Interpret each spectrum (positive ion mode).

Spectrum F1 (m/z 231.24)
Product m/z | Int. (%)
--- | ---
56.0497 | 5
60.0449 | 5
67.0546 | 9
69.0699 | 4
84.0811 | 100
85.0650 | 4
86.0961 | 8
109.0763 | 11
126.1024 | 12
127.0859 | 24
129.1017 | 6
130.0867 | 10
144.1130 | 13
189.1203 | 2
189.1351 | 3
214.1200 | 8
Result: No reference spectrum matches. Formula: undetermined. Observed at 703 s.

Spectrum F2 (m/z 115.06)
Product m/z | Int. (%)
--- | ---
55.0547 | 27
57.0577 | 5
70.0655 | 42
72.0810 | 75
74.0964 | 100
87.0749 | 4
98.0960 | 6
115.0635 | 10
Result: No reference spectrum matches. Formula: undetermined. Small ions: 55.0547 C4H7+. Observed at 672 s.

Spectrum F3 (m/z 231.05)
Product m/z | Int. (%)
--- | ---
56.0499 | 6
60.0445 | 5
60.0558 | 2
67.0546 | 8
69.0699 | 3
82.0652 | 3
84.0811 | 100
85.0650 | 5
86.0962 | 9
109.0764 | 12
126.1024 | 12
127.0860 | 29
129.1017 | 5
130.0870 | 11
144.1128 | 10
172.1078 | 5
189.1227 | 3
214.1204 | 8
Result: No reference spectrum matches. Formula: undetermined. Small ions: 67.0546 C5H7+, 56.0499 C3H6N+. Observed at 704 s.

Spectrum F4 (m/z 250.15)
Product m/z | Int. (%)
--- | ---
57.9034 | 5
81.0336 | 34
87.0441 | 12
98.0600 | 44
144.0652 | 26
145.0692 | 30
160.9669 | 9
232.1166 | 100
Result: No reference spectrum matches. Formula: undetermined. Observed at 695 s.

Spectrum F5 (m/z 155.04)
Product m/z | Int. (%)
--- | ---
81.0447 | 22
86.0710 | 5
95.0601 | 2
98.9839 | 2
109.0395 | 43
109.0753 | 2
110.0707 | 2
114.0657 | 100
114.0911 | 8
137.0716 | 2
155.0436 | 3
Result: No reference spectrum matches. Formula: undetermined. Small ions: 81.0447 C4H5N2+. Observed at 644 s.

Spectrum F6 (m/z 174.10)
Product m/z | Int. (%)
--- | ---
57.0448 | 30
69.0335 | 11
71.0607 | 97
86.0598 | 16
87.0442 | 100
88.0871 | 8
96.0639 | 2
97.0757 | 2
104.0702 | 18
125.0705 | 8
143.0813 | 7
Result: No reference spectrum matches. Formula: undetermined. Small ions: 143.0813 C6H11N2O2+, 104.0702 C4H10NO2+, 88.0871 C3H10N3+, 71.0607 C3H7N2+, 57.0448 C2H5N2+. Observed at 596 s.

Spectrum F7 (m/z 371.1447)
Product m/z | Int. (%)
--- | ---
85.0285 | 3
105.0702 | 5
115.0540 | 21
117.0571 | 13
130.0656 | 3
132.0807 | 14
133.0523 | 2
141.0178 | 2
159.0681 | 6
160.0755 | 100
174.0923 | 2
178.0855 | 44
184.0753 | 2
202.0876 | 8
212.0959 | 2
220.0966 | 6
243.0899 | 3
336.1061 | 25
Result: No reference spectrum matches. Formula: undetermined. Small ions: 132.0807 C9H10N+, 115.0540 C9H7+, 105.0702 C8H9+. Observed at 686 s.

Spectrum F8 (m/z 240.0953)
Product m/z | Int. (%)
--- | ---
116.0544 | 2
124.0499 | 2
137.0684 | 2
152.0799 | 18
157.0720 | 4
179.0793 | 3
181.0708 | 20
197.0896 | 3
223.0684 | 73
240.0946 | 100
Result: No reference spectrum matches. Formula: undetermined. Observed at 591 s.

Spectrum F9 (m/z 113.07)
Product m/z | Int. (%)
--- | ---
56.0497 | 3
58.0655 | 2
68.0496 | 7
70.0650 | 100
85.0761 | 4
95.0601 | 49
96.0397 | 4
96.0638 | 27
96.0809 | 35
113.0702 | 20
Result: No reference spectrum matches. Formula: undetermined. Small ions: 95.0601 C5H7N2+, 70.0650 C4H8N+, 68.0496 C4H6N+. Often a marker: 70.0650 (proline immonium); isomers are possible. Observed at 590 s.

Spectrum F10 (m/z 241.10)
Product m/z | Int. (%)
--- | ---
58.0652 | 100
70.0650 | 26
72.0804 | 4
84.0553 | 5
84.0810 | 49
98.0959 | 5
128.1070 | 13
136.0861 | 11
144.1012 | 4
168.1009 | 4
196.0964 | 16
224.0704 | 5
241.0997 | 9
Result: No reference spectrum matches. Formula: undetermined. Small ions: 128.1070 C7H14NO+, 98.0959 C6H12N+, 84.0810 C5H10N+, 70.0650 C4H8N+, 58.0652 C3H8N+. Often a marker: 84.0810 (lysine or pipecolate immonium), 70.0650 (proline immonium); isomers are possible. Observed at 587 s.

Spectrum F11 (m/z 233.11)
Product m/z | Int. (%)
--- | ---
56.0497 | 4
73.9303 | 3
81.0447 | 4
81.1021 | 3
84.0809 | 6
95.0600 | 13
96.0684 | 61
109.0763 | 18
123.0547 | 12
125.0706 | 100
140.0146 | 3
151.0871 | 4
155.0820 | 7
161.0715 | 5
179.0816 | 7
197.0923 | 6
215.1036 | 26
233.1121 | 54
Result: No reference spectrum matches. Formula: undetermined. Small ions: 109.0763 C6H9N2+, 95.0600 C5H7N2+. Observed at 606 s.

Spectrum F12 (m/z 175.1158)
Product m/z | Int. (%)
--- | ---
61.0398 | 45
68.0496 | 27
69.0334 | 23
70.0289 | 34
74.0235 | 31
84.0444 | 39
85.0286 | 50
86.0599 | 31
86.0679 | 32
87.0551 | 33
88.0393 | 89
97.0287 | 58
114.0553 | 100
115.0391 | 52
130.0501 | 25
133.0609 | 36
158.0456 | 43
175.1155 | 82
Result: Best ion formula, uncertain: C8H16NO3+. The selected precursor is its M+1 isotope peak. Confidence 0.71. Observed at 608 s.

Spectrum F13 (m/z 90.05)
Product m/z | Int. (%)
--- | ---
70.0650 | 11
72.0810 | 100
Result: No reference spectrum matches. Formula: undetermined. Observed at 642 s.

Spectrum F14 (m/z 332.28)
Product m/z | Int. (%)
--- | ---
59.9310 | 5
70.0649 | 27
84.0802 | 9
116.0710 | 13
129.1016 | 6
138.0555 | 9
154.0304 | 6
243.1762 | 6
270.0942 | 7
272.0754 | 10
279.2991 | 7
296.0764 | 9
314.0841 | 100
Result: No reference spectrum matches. Formula: undetermined. Small ions: 116.0710 C5H10NO2+, 70.0649 C4H8N+. Often a marker: 70.0649 (proline immonium); isomers are possible. Observed at 686 s.

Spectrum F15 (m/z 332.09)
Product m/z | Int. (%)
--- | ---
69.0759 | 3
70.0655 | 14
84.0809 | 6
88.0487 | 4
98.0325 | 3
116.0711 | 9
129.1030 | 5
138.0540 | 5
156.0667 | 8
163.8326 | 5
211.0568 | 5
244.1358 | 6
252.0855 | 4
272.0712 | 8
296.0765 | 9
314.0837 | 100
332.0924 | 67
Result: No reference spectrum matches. Formula: undetermined. Small ions: 116.0711 C5H10NO2+, 84.0809 C5H10N+, 70.0655 C4H8N+. Observed at 684 s.

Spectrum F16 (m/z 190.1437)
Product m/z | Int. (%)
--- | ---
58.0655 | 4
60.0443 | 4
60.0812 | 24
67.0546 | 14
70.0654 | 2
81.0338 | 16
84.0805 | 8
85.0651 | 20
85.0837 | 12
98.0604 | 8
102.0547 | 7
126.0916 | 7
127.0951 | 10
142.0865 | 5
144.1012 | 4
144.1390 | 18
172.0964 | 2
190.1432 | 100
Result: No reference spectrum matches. Formula: undetermined. Small ions: 102.0547 C4H8NO2+, 85.0651 C5H9O+, 84.0805 C5H10N+, 70.0654 C4H8N+, 60.0812 C3H10N+, 60.0443 C2H6NO+, 58.0655 C3H8N+. Often a marker: 84.0805 (lysine or pipecolate immonium); isomers are possible. Observed at 656 s.

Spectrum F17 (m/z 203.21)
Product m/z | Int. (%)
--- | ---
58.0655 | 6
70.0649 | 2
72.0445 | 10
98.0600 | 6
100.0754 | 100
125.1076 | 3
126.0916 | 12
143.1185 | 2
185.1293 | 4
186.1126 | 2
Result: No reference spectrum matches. Formula: undetermined. Observed at 636 s.

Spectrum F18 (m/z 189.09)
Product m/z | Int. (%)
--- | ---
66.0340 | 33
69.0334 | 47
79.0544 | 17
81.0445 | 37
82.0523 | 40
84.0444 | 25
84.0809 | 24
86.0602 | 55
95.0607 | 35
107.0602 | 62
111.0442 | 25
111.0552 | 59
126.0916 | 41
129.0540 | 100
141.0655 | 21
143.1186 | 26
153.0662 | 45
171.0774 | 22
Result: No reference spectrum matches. Formula: undetermined. Small ions: 126.0916 C7H12NO+, 111.0442 C6H7O2+, 95.0607 C5H7N2+, 84.0809 C5H10N+, 81.0445 C4H5N2+, 79.0544 C6H7+, 69.0334 C4H5O+, 66.0340 C4H4N+. Often a marker: 84.0809 (lysine or pipecolate immonium); isomers are possible. Observed at 672 s.

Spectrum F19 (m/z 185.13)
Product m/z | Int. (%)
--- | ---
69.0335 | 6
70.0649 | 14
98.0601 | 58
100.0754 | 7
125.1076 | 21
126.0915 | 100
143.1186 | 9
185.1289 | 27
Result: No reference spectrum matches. Formula: undetermined. Small ions: 126.0915 C7H12NO+, 125.1076 C7H13N2+, 100.0754 C5H10NO+, 98.0601 C5H8NO+, 70.0649 C4H8N+, 69.0335 C4H5O+. Observed at 639 s.

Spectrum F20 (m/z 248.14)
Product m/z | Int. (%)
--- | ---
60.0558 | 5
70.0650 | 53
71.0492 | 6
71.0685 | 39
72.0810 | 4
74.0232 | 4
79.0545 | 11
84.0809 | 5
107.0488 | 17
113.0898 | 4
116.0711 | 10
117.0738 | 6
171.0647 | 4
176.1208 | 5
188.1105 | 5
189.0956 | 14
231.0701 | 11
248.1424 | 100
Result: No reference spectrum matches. Formula: undetermined. Small ions: 116.0711 C5H10NO2+, 107.0488 C7H7O+, 84.0809 C5H10N+, 79.0545 C6H7+, 74.0232 C2H4NO2+, 72.0810 C4H10N+, 71.0492 C4H7O+, 70.0650 C4H8N+. Often a marker: 70.0650 (proline immonium); isomers are possible. Observed at 693 s.

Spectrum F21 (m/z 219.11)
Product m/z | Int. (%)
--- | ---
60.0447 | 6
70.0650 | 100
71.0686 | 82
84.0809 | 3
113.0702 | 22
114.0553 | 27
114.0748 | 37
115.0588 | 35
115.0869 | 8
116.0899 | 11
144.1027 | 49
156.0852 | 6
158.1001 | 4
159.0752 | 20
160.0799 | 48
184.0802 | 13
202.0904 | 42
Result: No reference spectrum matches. Formula: undetermined. Small ions: 115.0869 C5H11N2O+, 114.0553 C5H8NO2+, 70.0650 C4H8N+, 60.0447 C2H6NO+. Often a marker: 70.0650 (proline immonium); isomers are possible. Observed at 593 s.

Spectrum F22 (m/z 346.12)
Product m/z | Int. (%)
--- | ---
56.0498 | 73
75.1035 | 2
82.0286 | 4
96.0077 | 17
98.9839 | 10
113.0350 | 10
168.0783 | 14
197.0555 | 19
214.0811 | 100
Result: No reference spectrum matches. Formula: undetermined. Small ions: 113.0350 C4H5N2O2+, 96.0077 C4H2NO2+, 56.0498 C3H6N+. Observed at 694 s.

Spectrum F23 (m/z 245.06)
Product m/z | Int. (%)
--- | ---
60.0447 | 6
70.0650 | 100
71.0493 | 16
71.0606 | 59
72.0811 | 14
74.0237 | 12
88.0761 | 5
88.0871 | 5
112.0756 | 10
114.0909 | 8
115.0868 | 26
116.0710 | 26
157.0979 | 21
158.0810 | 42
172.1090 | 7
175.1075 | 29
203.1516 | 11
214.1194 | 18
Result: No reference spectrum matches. Formula: undetermined. Small ions: 158.0810 C7H12NO3+, 116.0710 C5H10NO2+, 115.0868 C5H11N2O+, 114.0909 C6H12NO+, 112.0756 C6H10NO+, 74.0237 C2H4NO2+, 72.0811 C4H10N+, 71.0606 C3H7N2+, 71.0493 C4H7O+, 70.0650 C4H8N+, 60.0447 C2H6NO+. Often a marker: 70.0650 (proline immonium); isomers are possible. Observed at 600 s.

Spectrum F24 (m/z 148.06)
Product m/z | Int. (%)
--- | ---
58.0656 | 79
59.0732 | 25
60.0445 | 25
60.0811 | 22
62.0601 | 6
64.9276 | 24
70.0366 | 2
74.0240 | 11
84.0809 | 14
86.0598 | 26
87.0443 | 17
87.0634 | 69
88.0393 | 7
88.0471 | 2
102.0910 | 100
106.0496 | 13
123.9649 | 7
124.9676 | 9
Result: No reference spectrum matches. Formula: undetermined. Small ions: 106.0496 C3H8NO3+, 88.0393 C3H6NO2+, 87.0443 C4H7O2+, 86.0598 C4H8NO+, 74.0240 C2H4NO2+, 62.0601 C2H8NO+, 60.0811 C3H10N+, 60.0445 C2H6NO+, 58.0656 C3H8N+. Observed at 630 s.

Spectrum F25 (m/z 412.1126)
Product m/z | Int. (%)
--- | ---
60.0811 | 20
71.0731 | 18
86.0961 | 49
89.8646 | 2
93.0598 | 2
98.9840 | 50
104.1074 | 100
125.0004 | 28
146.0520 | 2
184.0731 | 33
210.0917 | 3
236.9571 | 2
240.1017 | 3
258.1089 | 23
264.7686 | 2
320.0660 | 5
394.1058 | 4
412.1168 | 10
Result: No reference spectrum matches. Formula: undetermined. Small ions: 104.1074 C5H14NO+, 86.0961 C5H12N+, 60.0811 C3H10N+. Often a marker: 104.1074 (choline); isomers are possible. Observed at 697 s.

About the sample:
Species: Homo sapiens
Instrument: Q Exactive
Method: pHILIC, Q Exactive, positive mode MS/MS
Material: urine
Clinical group: resistant hypertension patients
Smoking: Smoker
Extract: chloroform/methanol/water (1:3:1)
Data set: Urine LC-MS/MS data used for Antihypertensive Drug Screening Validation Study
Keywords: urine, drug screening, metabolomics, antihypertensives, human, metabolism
